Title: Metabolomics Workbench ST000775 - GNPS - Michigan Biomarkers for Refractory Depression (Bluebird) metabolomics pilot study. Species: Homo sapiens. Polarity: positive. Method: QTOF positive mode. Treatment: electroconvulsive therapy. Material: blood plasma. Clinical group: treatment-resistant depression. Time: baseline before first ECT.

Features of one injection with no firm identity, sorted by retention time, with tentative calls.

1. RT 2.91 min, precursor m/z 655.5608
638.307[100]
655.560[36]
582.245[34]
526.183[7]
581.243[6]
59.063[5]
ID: Best ion formula, uncertain: C38H75N2O6+. Another ion of the same compound would help confirm this. Some main peaks are unassigned, so the spectrum may be mixed.

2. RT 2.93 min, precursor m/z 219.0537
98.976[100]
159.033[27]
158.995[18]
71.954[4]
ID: Likely metal adduct ion. (p = 0.60)

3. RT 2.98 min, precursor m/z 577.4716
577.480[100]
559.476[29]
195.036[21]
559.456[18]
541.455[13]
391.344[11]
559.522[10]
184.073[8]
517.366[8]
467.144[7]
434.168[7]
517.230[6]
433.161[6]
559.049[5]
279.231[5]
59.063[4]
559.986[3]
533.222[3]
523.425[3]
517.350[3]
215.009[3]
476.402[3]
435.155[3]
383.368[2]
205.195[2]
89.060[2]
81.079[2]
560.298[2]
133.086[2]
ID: Neutral losses: 2 H2O to 541.455. Small ions: 89.060 C4H9O2+.

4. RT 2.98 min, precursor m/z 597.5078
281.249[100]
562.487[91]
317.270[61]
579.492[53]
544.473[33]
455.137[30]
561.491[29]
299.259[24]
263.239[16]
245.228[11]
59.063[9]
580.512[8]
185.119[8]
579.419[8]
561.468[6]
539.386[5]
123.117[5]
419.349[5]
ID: Neutral losses: 2 H2O to 561.491. Peaks explained: 561.491 C36H65O4+, 317.270 C18H37O4+, 299.259 C18H35O3+, 281.249 C18H33O2+. Best ion formula, uncertain: C36H69O6+. (p = 0.64)

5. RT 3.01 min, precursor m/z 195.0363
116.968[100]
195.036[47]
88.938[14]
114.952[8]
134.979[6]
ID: Likely inorganic or metal-containing ion. (p = 0.80)

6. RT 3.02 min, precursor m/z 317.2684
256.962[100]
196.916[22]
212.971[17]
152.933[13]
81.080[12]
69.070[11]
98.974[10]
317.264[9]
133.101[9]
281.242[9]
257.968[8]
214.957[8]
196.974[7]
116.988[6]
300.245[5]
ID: Best ion formula, uncertain: C18H37O4+. A better scan would help confirm this. Some main peaks are unassigned, so the spectrum may be mixed.

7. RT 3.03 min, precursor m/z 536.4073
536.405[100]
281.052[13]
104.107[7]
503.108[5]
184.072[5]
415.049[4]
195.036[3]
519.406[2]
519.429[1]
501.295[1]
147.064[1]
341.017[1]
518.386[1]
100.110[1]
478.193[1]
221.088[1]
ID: Best ion formula, uncertain: C28H59NO6P+. A better scan would help confirm this.

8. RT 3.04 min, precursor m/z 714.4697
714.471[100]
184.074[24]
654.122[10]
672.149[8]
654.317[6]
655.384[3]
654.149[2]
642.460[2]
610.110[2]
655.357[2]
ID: Best ion formula, uncertain: C38H69NO9P+.

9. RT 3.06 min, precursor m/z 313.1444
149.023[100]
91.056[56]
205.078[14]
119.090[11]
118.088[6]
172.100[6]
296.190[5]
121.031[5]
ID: [M+H]+ of C19H20O4; a weak lead is Benzyl butyl phthalate, CCCCOC(=O)c1ccccc1C(=O)OCc1ccccc1 or something close to it. A better scan would help confirm this. (p = 0.56).
Possible structures for C19H20O4 [M+H]+ (probability): Benzyl butyl phthalate, CCCCOC(=O)c1ccccc1C(=O)OCc1ccccc1: 0.56; not listed: 0.44

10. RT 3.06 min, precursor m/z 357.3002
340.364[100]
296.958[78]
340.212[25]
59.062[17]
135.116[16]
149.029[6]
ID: Best ion formula, uncertain: C21H41O4+. A better scan would help confirm this.

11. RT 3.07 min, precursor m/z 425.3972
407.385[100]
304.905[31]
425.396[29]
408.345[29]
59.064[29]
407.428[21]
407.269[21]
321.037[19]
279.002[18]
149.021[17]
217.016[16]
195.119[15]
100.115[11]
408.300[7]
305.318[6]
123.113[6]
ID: Best ion formula, uncertain: C27H53O3+. A better scan would help confirm this.

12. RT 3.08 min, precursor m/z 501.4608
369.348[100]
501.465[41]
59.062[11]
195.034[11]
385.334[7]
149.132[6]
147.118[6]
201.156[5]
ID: Candidate ion formulas, none certain: C29H61N2O4+ (score 0.11, explains 57%).

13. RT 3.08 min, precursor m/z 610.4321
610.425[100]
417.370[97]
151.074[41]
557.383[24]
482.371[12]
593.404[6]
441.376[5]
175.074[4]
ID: No annotation.

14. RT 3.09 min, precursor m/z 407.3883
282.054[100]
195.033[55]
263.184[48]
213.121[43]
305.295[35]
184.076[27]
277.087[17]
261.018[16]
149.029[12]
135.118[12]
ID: Best ion formula, uncertain: C27H51O2+. May be an in-source fragment.

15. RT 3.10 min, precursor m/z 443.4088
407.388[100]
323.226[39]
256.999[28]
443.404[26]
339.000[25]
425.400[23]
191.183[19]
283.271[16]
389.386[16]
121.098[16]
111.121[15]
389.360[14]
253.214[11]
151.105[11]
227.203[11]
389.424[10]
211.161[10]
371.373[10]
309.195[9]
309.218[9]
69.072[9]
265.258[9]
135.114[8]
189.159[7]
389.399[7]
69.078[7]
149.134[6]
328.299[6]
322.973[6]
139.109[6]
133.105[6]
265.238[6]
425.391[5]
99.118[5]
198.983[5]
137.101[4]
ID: Neutral losses: H2O to 425.400, 2 H2O to 407.388. Assigned ions: 425.400 C27H53O3+, 407.388 C27H51O2+, 389.360 C23H49O4+, 99.118 C7H15+. Best ion formula, uncertain: C27H55O4+.
